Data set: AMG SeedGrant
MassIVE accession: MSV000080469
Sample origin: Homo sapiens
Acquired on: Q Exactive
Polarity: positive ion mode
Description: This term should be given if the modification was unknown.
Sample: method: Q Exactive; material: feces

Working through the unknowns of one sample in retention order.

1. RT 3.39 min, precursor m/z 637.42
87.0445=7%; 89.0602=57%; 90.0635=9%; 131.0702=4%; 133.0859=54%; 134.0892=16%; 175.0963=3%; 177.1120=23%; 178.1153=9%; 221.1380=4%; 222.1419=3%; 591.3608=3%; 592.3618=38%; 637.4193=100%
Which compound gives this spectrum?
Best ion formula, uncertain: C28H62NO14+. What was isolated is the M+1 isotope of that ion.

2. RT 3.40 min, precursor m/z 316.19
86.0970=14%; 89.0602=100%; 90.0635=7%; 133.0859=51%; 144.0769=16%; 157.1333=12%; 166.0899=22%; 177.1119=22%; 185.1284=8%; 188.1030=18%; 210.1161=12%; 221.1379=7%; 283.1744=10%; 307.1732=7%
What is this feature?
Fragments with one fitting formula: 89.0602 C4H9O2+, 86.0970 C5H12N+.

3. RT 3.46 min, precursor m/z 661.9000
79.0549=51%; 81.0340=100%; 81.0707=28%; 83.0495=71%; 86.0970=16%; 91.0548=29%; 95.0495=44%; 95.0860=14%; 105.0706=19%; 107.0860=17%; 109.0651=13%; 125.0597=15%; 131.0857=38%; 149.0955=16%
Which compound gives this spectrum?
Fragments with one fitting formula: 131.0857 C10H11+, 125.0597 C7H9O2+, 109.0651 C7H9O+, 107.0860 C8H11+, 105.0706 C8H9+, 95.0860 C7H11+, 95.0495 C6H7O+, 91.0548 C7H7+, 86.0970 C5H12N+, 83.0495 C5H7O+, 81.0340 C5H5O+, 79.0549 C6H7+.

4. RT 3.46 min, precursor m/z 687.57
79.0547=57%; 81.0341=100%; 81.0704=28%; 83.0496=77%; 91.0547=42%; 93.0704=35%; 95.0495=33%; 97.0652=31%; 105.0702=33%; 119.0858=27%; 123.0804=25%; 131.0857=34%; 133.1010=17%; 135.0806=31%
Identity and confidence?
Fragments with one fitting formula: 135.0806 C9H11O+, 131.0857 C10H11+, 123.0804 C8H11O+, 119.0858 C9H11+, 105.0702 C8H9+, 97.0652 C6H9O+, 95.0495 C6H7O+, 93.0704 C7H9+, 91.0547 C7H7+, 83.0496 C5H7O+, 81.0704 C6H9+, 81.0341 C5H5O+, 79.0547 C6H7+.

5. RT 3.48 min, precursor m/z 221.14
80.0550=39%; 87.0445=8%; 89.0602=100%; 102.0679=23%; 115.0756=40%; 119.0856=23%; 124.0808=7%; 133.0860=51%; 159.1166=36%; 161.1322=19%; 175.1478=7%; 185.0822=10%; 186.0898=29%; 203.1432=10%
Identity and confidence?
Fragments with one fitting formula: 161.1322 C12H17+, 159.1166 C12H15+, 115.0756 C6H11O2+, 89.0602 C4H9O2+, 87.0445 C4H7O2+.

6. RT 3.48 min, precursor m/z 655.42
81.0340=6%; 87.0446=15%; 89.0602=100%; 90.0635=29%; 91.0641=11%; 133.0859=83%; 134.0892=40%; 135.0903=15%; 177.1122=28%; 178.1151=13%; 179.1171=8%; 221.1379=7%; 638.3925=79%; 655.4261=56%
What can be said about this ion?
Fragments with one fitting formula: 89.0602 C4H9O2+, 87.0446 C4H7O2+, 81.0340 C5H5O+.

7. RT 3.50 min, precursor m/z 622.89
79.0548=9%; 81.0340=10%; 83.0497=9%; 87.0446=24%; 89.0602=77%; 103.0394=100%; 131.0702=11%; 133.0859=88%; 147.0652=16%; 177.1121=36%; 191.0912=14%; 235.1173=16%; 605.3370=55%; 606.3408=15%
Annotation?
Fragments with one fitting formula: 131.0702 C6H11O3+, 103.0394 C4H7O3+, 89.0602 C4H9O2+, 87.0446 C4H7O2+, 83.0497 C5H7O+, 81.0340 C5H5O+, 79.0548 C6H7+.

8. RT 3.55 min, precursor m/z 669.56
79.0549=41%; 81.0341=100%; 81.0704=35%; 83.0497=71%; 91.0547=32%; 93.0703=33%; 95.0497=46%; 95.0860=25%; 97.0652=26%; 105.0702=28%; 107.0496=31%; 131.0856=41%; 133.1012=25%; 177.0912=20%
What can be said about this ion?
Fragments with one fitting formula: 131.0856 C10H11+, 107.0496 C7H7O+, 105.0702 C8H9+, 97.0652 C6H9O+, 95.0860 C7H11+, 95.0497 C6H7O+, 93.0703 C7H9+, 91.0547 C7H7+, 83.0497 C5H7O+, 81.0704 C6H9+, 81.0341 C5H5O+, 79.0549 C6H7+.
